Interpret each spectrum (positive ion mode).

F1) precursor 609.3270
> 10 % | 180.1016 [C10H14NO2+] 303.1699 [C17H23N2O3+] 181.1045
≤ 10 % | 304.1723 301.1542 [C17H21N2O3+] 124.0755 [C7H10NO+] 182.0804 [C9H12NO3+] 484.2418 [C26H34N3O6+] 164.0701 [C9H10NO2+] 482.2274 302.1565
Assignment: Ion C33H45N4O7+, likely [M+H]+ of C33H44N4O7; structure open. Class: Tetrapyrroles and derivatives. Eluted at 5.9 min.
Possible structures for C33H44N4O7 [M+H]+ (probability): CCC1=C(C)C(Cc2[nH]c(Cc3[nH]c(CC4NC(=O)C(C)=C4CCO)c(C)c3CCC(=O)O)c(CCC(=O)O)c2C)NC1=O: 0.30; CC=C1C(=O)NC(Cc2[nH]c(Cc3[nH]c(=CC4NC(=O)C(C)C4CC)c(=CO)c3CCC(=O)O)c(CCC(=O)O)c2C)C1C: 0.04; CCC1C(=O)NC(Cc2[nH]c(Cc3[nH]c(C=C4NC(=O)C(C)C4CC)c(C)c3CCC(=O)O)c(CCC(=O)O)c2C)C1=CO: 0.04; not listed: 0.62

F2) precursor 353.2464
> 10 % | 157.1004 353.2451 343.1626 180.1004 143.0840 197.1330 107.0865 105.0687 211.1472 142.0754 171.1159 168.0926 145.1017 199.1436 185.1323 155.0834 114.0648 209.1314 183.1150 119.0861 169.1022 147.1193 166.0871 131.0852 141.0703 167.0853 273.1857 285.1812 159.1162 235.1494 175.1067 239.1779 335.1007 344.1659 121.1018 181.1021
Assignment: Composition C24H33O2+; not identified further. This ion alone may not settle the call. Eluted at 6.0 min.

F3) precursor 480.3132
> 10 % | 382.3468 [C27H44N+ (loss of H2O4S)] 380.3306 383.3495 398.3408 [C27H44NO+ (loss of H2O3S)] 381.3333
≤ 10 % | 478.2975 399.3442 384.3521
Assignment: Ion formula probably C27H46NO4S+. This scan alone may not settle the call. Eluted at 6.0 min.

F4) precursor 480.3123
> 10 % | 380.3303 [C27H42N+ (loss of H4O4S)] 382.3450 [C27H44N+ (loss of H2O4S)] 381.3333 480.3119 [C27H46NO4S+ precursor] 400.3559 [C27H46NO+ (loss of SO3)] 383.3482
≤ 10 % | 398.3407 [C27H44NO+ (loss of H2O3S)] 182.0634 [C9H12NOS+] 478.2956 401.3600 359.1580 443.3235 299.1358
Assignment: Ion C27H46NO4S+, likely [M+H]+ of C27H45NO4S; structure open. Class: Steroids and steroid derivatives. This scan alone may not settle the call. Eluted at 5.9 min.

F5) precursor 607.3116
> 10 % | 180.1017 [C10H14NO2+] 303.1702 [C17H23N2O3+] 304.1722 181.1045
≤ 10 % | 124.0752 [C7H10NO+] 182.0796 [C9H12NO3+] 482.2255
Assignment: Ion C33H43N4O7+, likely [M+H]+ of C33H42N4O7; structure open. Class: Tetrapyrroles and derivatives. Eluted at 5.8 min.

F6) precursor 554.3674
> 10 % | 536.3555 [C30H50NO7+ (loss of H2O)] 554.3696 [C30H52NO8+ precursor] 537.3596 162.0749 [C6H12NO4+] 180.0998 538.3623 166.0849 [C9H12NO2+] 115.0404 [C8H5N+•] 145.0979
≤ 10 % | 124.0739 534.3220 301.1564 [C22H21O+] 377.1545 355.2627 375.1990 [C18H31O8+] 136.0752 [C8H10NO+] 152.0770 198.1388 337.2517 163.1068 181.1091 262.1408 536.4424 202.1067 [C9H16NO4+] 135.1146 303.1736 [C22H23O+] 311.0642 225.1321 [C9H21O6+] 519.3307 [C30H47O7+ (loss of H2O + NH3)] 536.3007 128.0695 [C6H10NO2+] 130.0871 175.1464 [C13H19+] 182.0596 [C12H8NO+] 361.1422 264.1320
Assignment: Ion C30H52NO8+, likely [M+H]+ of C30H51NO8; structure open. This scan alone may not settle the call. Eluted at 5.6 min.
Possible structures for C30H51NO8 [M+H]+ (probability): CC(CCC(=O)O)C1CCC2C3C(OC4OC(CO)C(O)C(O)C4N)CC4CC(O)CCC4(C)C3CCC12C (in silico): 0.14; not listed: 0.86

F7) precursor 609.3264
> 10 % | 180.1012 [C10H14NO2+] 303.1695 [C17H23N2O3+] 301.1534 [C17H21N2O3+] 317.1486 [C17H21N2O4+] 181.1046 304.1728
≤ 10 % | 124.0754 [C7H10NO+] 347.1598 [C18H23N2O5+] 164.0690 302.1561 182.0797 484.2446
Assignment: Ion C33H45N4O7+, likely [M+H]+ of C33H44N4O7; structure open. Eluted at 5.7 min.
Possible structures for C33H44N4O7 [M+H]+ (probability): CCC1=C(C)C(Cc2[nH]c(Cc3[nH]c(CC4NC(=O)C(C)=C4CCO)c(C)c3CCC(=O)O)c(CCC(=O)O)c2C)NC1=O: 0.30; CC=C1C(=O)NC(Cc2[nH]c(Cc3[nH]c(=CC4NC(=O)C(C)C4CC)c(=CO)c3CCC(=O)O)c(CCC(=O)O)c2C)C1C: 0.04; CCC1C(=O)NC(Cc2[nH]c(Cc3[nH]c(C=C4NC(=O)C(C)C4CC)c(C)c3CCC(=O)O)c(CCC(=O)O)c2C)C1=CO: 0.04; not listed: 0.62

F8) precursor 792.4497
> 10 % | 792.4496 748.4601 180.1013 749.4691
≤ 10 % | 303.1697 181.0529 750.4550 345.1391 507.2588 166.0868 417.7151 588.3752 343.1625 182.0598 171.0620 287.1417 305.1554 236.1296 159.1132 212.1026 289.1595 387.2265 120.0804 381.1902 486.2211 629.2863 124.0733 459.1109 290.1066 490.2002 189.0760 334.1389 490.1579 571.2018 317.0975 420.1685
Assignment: Mass differences fit CO2 to 748.4601. Fragments with one fitting formula: 120.0804 C8H10N+. No formula scored well. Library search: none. Eluted at 5.6 min.

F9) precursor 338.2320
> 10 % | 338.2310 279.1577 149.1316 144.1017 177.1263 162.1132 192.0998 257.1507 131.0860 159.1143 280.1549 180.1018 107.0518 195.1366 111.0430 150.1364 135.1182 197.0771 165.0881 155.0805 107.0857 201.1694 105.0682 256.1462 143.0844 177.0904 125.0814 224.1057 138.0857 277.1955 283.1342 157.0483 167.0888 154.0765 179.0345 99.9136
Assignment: Ion formula probably C19H32NO4+. Eluted at 6.0 min.

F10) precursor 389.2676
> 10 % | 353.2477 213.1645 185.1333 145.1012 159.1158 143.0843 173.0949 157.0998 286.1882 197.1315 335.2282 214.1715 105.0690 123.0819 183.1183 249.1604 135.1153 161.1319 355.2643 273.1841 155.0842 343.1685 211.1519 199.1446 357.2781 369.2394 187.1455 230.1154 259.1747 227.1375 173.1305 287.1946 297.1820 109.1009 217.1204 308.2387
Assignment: Ion C24H37O4+, likely [M+H]+ of C24H36O4; structure open. Eluted at 5.8 min.

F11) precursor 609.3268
> 10 % | 180.1014 [C10H14NO2+] 303.1689 [C17H23N2O3+] 181.1040 304.1729
≤ 10 % | 484.2422 [C26H34N3O6+] 124.0747 [C7H10NO+] 182.0801 [C9H12NO3+] 317.1474 287.1393 301.1541 164.0701
Assignment: Ion C33H45N4O7+, likely [M+H]+ of C33H44N4O7; structure open. Class: Tetrapyrroles and derivatives. Eluted at 5.9 min.
Possible structures for C33H44N4O7 [M+H]+ (probability): CCC1=C(C)C(Cc2[nH]c(Cc3[nH]c(CC4NC(=O)C(C)=C4CCO)c(C)c3CCC(=O)O)c(CCC(=O)O)c2C)NC1=O: 0.30; CC=C1C(=O)NC(Cc2[nH]c(Cc3[nH]c(=CC4NC(=O)C(C)C4CC)c(=CO)c3CCC(=O)O)c(CCC(=O)O)c2C)C1C: 0.04; CCC1C(=O)NC(Cc2[nH]c(Cc3[nH]c(C=C4NC(=O)C(C)C4CC)c(C)c3CCC(=O)O)c(CCC(=O)O)c2C)C1=CO: 0.04; not listed: 0.62

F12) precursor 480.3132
> 10 % | 382.3463 [C27H44N+ (loss of H2O4S)] 480.3133 [C27H46NO4S+ precursor] 400.3557 [C27H46NO+ (loss of SO3)] 383.3484
≤ 10 % | 401.3596 182.0626 [C9H12NOS+] 384.3508
Assignment: Ion C27H46NO4S+, likely [M+H]+ of C27H45NO4S; structure open. Class: Steroids and steroid derivatives. Eluted at 5.8 min.

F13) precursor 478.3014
> 10 % | 380.3336 398.3423 [C27H44NO+ (loss of SO3)] 381.3351 [C27H43N+•] 478.2996 [C27H44NO4S+ precursor] 399.3447
≤ 10 % | 382.3380
Assignment: Ion formula probably C27H44NO4S+. Class: Steroids and steroid derivatives. Eluted at 5.9 min.

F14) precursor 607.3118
> 10 % | 180.1019 [C10H14NO2+] 303.1700 [C17H23N2O3+] 181.1041
≤ 10 % | 301.1531 [C17H21N2O3+] 304.1725 124.0751 [C7H10NO+]
Assignment: Ion formula probably C33H43N4O7+. Class: Tetrapyrroles and derivatives. Eluted at 5.8 min.

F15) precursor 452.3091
> 10 % | 452.3096 [C24H42N3O5+ precursor] 156.0759 [C6H10N3O2+] 406.3036 [C23H40N3O3+ (loss of CH2O2)] 110.0704 [C5H8N3+] 343.1638 407.3032 169.0988 131.0844 [C10H11+] 119.0875 166.0865 [C9H12NO2+] 253.1975 344.1659 161.1333 168.0934 [C13H12+•] 272.1543 213.1603 226.1659 381.1867 157.1022 357.2346 [C18H33N2O5+ (loss of C6H9N)] 225.1633 [C17H21+] 147.1192
≤ 10 % | 145.1020 200.0798 [C11H10N3O+] 229.1545 [C11H21N2O3+] 380.1238 450.2306 105.0705 [C8H9+] 180.1013 [C10H14NO2+] 353.2439 [C19H33N2O4+ (loss of C5H9NO)] 289.1531 151.0755 [C9H11O2+] 198.1384 [C15H18+•] 139.1096 191.1065 [C12H15O2+] 175.1130
Assignment: Ion C24H42N3O5+, likely [M+H]+ of C24H41N3O5; structure open. This scan alone may not settle the call. Eluted at 5.9 min.

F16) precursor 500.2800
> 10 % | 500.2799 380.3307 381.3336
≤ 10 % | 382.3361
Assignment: Ion formula probably C27H43NNaO4S+. Eluted at 5.9 min.

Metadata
The study covers: Homo sapiens, Rattus norvegicus
MS platform: maXis
Preparation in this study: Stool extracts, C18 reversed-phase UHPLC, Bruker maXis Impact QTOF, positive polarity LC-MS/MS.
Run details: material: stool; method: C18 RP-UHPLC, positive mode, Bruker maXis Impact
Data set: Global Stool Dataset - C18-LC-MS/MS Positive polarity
